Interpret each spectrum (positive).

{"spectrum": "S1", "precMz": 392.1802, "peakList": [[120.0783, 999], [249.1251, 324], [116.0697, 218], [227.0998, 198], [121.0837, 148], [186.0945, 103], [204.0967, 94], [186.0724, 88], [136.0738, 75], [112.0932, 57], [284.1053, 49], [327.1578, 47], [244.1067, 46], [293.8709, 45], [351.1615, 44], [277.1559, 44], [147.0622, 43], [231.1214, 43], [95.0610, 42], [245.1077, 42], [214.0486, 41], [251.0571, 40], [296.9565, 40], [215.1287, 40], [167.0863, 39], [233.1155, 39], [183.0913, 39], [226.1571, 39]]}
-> Main product ions: 244.1067 C13H14N3O2+, 231.1214 C11H19O5+, 204.0967 C7H14N3O4+, 186.0724 C3H12N3O6+, 116.0697 C5H10NO2+, 95.0610 C5H7N2+. Best ion formula, uncertain: C19H26N3O6+. Confidence 0.56. tR 146 s.
Ranked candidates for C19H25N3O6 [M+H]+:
Phe-Glu-Pro, NC(Cc1ccccc1)C(=O)NC(CCC(=O)O)C(=O)N1CCCC1C(=O)O 0.34
other 0.66

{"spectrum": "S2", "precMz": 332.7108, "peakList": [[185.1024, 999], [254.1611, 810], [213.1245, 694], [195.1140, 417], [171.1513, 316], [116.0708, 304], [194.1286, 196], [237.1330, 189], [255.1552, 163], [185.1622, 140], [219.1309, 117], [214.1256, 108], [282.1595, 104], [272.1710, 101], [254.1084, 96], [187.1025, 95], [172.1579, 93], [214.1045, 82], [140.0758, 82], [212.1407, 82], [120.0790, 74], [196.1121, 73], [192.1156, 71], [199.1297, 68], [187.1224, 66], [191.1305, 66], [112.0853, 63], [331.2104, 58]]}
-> Small ions: 116.0708 C5H10NO2+. No formula scored well. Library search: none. tR 155 s.

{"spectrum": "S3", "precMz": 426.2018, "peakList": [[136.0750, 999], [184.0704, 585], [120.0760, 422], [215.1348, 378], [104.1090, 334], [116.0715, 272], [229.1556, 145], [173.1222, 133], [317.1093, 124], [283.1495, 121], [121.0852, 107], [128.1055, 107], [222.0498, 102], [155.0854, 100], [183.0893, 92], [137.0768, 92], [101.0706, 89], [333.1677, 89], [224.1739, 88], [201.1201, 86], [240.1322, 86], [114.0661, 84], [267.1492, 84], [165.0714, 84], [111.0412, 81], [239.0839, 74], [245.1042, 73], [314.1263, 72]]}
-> Small ions: 155.0854 C12H11+, 121.0852 C5H13O3+, 101.0706 C4H9N2O+. No formula scored well. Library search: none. tR 173 s.

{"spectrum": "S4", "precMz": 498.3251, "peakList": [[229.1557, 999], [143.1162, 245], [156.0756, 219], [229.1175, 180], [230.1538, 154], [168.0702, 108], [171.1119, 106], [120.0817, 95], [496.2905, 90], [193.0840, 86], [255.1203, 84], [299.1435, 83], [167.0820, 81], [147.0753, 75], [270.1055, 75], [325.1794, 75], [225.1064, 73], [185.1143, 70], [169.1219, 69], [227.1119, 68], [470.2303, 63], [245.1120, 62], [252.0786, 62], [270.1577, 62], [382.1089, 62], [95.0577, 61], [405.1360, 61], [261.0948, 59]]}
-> Likely formula C24H43N5O6 ([M+H]+, ion C24H44N5O6+). This scan alone may not settle the call. Confidence 0.75. tR 210 s.

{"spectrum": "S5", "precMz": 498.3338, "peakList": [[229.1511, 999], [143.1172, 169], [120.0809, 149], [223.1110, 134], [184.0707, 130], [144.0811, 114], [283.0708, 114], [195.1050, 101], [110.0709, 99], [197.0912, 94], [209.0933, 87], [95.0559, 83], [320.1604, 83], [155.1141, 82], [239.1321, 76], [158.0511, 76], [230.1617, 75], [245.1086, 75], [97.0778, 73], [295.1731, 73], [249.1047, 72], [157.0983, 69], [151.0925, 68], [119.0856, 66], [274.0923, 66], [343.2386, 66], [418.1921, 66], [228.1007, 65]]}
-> Small ions: 144.0811 C10H10N+, 120.0809 C8H10N+, 119.0856 C9H11+. No formula scored well. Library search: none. tR 212 s.

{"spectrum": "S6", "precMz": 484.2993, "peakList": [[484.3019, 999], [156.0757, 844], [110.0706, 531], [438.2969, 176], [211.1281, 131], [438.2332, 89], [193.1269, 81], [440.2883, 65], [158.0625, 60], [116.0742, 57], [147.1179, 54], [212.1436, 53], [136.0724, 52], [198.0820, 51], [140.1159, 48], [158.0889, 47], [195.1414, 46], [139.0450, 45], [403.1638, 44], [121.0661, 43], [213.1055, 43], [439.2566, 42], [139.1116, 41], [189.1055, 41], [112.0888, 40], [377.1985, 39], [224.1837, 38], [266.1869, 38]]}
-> Small ions: 156.0757 C6H10N3O2+, 110.0706 C5H8N3+. Possible markers: 110.0706 (histidine immonium). No formula scored well. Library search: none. tR 226 s.

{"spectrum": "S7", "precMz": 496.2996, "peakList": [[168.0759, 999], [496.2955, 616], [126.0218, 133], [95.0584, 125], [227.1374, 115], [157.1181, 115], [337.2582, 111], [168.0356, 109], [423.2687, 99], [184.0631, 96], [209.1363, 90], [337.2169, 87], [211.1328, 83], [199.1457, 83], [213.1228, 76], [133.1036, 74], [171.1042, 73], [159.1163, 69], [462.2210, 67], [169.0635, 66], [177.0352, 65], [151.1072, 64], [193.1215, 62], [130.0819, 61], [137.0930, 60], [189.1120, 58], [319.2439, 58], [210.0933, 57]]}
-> Small ions: 168.0759 C7H10N3O2+, 159.1163 C12H15+, 151.1072 C5H15N2O3+. No formula scored well. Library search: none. tR 228 s.

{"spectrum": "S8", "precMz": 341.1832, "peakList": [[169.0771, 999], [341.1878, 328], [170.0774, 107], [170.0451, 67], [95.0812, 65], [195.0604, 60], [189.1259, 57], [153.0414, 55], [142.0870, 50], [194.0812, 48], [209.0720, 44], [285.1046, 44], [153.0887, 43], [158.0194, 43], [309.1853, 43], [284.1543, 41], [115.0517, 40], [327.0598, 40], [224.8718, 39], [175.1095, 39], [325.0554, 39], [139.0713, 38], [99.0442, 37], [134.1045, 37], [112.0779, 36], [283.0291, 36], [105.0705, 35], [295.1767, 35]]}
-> Best ion formula, uncertain: C20H25N2O3+. This scan alone may not settle the call. tR 238 s.

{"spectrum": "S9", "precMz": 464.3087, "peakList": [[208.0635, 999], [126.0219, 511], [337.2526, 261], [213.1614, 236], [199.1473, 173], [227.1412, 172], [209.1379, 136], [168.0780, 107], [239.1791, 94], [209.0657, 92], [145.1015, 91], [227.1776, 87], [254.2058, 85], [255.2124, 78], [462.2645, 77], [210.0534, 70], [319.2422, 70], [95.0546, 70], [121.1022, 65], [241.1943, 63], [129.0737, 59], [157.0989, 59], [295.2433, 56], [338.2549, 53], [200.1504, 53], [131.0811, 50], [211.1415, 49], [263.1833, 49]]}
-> Small ions: 145.1015 C11H13+, 131.0811 C5H11N2O2+. No formula scored well. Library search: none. tR 252 s.

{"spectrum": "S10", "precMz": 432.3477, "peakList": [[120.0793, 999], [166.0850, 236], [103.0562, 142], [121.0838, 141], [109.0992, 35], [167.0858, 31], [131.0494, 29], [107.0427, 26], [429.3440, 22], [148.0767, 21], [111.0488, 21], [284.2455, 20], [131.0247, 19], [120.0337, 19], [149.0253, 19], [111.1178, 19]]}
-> Best ion formula, uncertain: C27H46NO3+. This scan alone may not settle the call. tR 478 s.

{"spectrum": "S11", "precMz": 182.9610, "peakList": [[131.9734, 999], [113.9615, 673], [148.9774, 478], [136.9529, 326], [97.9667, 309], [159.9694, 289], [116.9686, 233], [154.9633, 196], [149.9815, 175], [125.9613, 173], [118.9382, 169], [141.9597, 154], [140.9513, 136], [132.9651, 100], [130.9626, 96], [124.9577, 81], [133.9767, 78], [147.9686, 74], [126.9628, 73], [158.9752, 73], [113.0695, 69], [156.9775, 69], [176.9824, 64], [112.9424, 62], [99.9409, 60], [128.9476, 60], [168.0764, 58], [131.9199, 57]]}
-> Likely inorganic or metal-containing ion. Confidence 0.65. tR 770 s.

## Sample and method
Source given for the study: animalia
MS platform: maXis
Preparation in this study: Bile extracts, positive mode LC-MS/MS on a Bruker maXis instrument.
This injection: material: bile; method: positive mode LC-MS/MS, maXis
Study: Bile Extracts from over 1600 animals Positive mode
